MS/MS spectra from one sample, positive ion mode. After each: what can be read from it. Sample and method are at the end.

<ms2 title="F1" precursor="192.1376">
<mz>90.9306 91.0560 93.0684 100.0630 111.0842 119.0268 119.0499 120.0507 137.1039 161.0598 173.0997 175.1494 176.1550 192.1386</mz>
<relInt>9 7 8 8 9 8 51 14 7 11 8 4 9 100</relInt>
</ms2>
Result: Ion formula C12H18NO+; adduct and structure open. Observed at 252 s.

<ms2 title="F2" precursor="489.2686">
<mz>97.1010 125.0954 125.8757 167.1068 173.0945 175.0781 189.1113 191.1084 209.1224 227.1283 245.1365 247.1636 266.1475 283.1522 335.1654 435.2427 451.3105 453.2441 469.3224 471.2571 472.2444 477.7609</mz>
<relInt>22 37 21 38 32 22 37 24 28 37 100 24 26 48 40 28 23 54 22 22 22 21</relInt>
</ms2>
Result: The ion at 245.1365 would be the monomer if this is a proton-bound dimer. Losses from the precursor: NH3 to 472.2444, H2O to 471.2571. Small ions: 97.1010 C7H13+. Candidate ion formulas, none certain: C23H38N4NaO6+ 0.10. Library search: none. Observed at 253 s.

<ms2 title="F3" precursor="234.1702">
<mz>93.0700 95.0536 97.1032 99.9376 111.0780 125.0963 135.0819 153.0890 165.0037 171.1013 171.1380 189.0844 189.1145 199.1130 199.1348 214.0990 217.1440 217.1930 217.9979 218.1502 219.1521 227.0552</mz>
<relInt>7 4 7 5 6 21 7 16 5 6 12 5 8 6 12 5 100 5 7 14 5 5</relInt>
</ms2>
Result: Losses from the precursor: NH3 to 217.1440, H2O + NH3 to 199.1348. [M+NH4]+ of C11H20O4; best candidate, uncertain: azelaic acid monoethyl ester, CCOC(=O)CCCCCCCC(=O)O. Observed at 258 s.
Possible structures for C11H20O4 [M+NH4]+ (probability): azelaic acid monoethyl ester, CCOC(=O)CCCCCCCC(=O)O: 65%; not listed: 35%

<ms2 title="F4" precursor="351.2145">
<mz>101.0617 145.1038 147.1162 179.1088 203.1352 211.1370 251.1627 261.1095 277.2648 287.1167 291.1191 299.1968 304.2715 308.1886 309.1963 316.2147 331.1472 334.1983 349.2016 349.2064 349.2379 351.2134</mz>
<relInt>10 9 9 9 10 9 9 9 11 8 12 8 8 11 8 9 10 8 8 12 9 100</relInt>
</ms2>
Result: Best ion formula, uncertain: C20H31O5+. This scan alone may not settle the call. Observed at 265 s.

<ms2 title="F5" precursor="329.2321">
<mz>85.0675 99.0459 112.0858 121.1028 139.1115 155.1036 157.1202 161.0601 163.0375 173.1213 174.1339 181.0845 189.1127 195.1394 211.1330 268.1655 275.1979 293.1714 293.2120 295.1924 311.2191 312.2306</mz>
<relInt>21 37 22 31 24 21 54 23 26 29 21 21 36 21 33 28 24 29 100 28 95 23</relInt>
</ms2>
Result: Losses from the precursor: 2 H2O to 293.2120. Best ion formula, uncertain: C18H33O5+. Observed at 268 s.

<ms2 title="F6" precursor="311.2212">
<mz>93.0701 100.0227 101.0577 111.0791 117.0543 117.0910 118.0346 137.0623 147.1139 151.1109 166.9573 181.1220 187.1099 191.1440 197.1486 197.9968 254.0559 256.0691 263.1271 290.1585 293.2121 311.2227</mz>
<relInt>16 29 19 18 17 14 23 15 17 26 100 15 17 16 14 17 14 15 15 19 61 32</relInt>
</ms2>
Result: Losses from the precursor: H2O to 293.2121. Best ion formula, uncertain: C18H31O4+. This scan alone may not settle the call. Much of the strong signal is not assigned to this ion. Observed at 268 s.

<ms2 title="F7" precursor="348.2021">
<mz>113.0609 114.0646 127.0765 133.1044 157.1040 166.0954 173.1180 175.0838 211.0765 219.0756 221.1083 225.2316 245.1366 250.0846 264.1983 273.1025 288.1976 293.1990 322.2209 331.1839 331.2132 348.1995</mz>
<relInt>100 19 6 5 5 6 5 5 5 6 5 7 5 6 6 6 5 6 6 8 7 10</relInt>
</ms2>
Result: Likely formula C16H26O7 ([M+NH4]+, ion C16H30NO7+). This scan alone may not settle the call. Observed at 275 s.
Possible structures for C16H26O7 [M+NH4]+ (probability): Tetraethylene glycol dimethacrylate, C=C(C)C(=O)OCCOCCOCCOCCOC(=O)C(=C)C: 37%; not listed: 63%

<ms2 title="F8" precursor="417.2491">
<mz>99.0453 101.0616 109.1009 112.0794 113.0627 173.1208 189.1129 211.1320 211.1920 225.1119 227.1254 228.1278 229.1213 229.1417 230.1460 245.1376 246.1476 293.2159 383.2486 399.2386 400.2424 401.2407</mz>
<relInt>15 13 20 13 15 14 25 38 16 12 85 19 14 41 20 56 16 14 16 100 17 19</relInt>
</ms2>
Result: Losses from the precursor: H2O to 399.2386. Best ion formula, uncertain: C21H37O8+. Observed at 276 s.

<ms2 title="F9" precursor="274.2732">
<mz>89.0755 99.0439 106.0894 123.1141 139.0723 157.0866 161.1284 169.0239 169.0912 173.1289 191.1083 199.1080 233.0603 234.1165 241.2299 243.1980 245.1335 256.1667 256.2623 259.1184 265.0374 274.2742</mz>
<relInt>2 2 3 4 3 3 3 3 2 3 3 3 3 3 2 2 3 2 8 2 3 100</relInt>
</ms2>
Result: Losses from the precursor: H2O to 256.2623. Best ion formula, uncertain: C16H36NO2+. Observed at 279 s.

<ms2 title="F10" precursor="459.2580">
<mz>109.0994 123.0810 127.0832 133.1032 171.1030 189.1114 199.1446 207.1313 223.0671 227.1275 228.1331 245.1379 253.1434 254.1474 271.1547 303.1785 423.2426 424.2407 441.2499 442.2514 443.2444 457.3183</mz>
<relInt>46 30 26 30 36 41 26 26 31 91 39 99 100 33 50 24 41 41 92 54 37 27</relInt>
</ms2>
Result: Losses from the precursor: H2O to 441.2499. Candidate ion formulas, none certain: C22H36N4NaO5+ 0.08. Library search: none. Observed at 279 s.

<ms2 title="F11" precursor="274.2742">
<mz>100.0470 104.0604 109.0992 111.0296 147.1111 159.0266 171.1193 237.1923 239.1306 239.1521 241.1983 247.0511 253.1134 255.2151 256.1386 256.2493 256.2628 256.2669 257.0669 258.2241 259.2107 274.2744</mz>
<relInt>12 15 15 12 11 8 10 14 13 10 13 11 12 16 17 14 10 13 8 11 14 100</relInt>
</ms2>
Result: Losses from the precursor: H2O to 256.2628. Ion formula C16H36NO2+; adduct and structure open. This scan alone may not settle the call. Much of the strong signal is not assigned to this ion. Observed at 281 s.

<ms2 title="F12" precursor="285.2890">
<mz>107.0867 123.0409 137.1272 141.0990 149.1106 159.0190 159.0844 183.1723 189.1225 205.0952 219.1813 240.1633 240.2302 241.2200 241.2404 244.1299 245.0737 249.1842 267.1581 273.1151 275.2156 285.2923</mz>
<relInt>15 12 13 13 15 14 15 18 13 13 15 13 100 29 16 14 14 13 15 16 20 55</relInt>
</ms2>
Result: Losses from the precursor: C2H7N to 240.2302. Ion formula C17H37N2O+; adduct and structure open. This scan alone may not settle the call. Much of the strong signal is not assigned to this ion. Observed at 282 s.

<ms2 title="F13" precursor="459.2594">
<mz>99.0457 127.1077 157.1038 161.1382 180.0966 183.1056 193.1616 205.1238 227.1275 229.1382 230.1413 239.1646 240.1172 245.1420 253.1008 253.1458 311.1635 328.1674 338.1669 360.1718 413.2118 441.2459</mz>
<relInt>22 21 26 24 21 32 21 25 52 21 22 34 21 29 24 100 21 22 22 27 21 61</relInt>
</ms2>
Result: Losses from the precursor: H2O to 441.2459. Small ions: 99.0457 C5H7O2+. No confident formula. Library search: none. Observed at 283 s.

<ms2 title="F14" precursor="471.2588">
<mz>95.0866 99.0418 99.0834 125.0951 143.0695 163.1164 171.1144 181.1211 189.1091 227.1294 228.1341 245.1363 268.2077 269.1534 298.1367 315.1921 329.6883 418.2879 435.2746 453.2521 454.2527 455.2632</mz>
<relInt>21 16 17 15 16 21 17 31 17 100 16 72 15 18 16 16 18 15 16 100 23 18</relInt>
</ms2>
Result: Losses from the precursor: H2O to 453.2521. Small ions: 95.0866 C7H11+. Candidate ion formulas, none certain: C25H35N4O5+ 0.24. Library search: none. Observed at 284 s.

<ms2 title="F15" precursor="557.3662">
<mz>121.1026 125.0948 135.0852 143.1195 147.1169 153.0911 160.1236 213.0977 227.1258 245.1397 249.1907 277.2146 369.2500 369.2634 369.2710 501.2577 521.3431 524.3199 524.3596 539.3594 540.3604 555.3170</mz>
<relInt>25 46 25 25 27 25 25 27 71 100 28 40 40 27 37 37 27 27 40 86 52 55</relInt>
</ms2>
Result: Losses from the precursor: H2O to 539.3594, 2 H2O to 521.3431. Small ions: 121.1026 C9H13+. No confident formula. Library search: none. Observed at 290 s.

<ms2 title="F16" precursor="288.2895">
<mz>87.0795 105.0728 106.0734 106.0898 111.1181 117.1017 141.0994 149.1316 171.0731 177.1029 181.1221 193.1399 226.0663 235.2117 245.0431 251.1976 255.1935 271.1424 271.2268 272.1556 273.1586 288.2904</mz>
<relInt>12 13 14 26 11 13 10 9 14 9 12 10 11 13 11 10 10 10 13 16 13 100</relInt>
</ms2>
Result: Best ion formula, uncertain: C17H38NO2+. This scan alone may not settle the call. Much of the strong signal is not assigned to this ion. Observed at 291 s.

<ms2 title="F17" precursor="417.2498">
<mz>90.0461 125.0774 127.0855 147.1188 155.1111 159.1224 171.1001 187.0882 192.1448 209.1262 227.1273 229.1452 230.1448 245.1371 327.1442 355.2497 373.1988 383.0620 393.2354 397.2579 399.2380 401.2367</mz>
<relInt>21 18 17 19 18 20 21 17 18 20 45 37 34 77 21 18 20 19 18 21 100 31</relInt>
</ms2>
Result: Losses from the precursor: H2O to 399.2380. No confident formula. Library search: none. Observed at 292 s.

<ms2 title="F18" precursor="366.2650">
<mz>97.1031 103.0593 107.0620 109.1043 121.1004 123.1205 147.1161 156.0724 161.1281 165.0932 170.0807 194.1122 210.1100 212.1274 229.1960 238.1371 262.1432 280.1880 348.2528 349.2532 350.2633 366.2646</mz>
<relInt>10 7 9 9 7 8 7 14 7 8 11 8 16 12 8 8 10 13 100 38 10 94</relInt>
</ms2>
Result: Losses from the precursor: H2O to 348.2528. Best ion formula, uncertain: C21H36NO4+. This scan alone may not settle the call. Observed at 297 s.

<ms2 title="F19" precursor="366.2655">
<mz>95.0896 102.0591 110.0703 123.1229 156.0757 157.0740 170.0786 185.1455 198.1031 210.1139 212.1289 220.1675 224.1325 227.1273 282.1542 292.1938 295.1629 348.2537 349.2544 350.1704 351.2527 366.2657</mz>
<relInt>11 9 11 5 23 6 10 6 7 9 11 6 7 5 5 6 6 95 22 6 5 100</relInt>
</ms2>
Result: Losses from the precursor: H2O to 348.2537. Best ion formula, uncertain: C21H36NO4+. This scan alone may not settle the call. Observed at 299 s.

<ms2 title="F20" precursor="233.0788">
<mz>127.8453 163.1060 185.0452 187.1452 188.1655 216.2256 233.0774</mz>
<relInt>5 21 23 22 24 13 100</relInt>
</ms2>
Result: Best ion formula, uncertain: C11H14NaO4+. This scan alone may not settle the call. Observed at 300 s.

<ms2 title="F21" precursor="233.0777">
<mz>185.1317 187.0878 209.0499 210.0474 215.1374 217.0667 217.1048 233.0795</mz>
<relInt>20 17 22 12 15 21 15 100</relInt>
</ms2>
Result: Best ion formula, uncertain: C11H14NaO4+. This scan alone may not settle the call. Observed at 302 s.

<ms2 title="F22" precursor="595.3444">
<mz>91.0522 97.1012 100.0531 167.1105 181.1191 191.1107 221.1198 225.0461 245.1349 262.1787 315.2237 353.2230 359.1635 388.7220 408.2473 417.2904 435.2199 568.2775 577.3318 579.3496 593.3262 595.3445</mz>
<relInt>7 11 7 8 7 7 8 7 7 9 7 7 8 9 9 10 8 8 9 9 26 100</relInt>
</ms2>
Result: Losses from the precursor: H2O to 577.3318. Small ions: 97.1012 C7H13+. No confident formula. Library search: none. Observed at 307 s.

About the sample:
Source: Homo sapiens
Instrument: maXis
Study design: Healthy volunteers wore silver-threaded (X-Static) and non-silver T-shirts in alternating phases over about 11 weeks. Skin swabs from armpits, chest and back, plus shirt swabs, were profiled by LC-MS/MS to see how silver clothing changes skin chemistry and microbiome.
Run details: method: reverse phase C18, positive ESI, Maxis Impact II; material: skin swab, upper back; time: Week 11; clinical group: healthy
Title: Lululemon clothes study
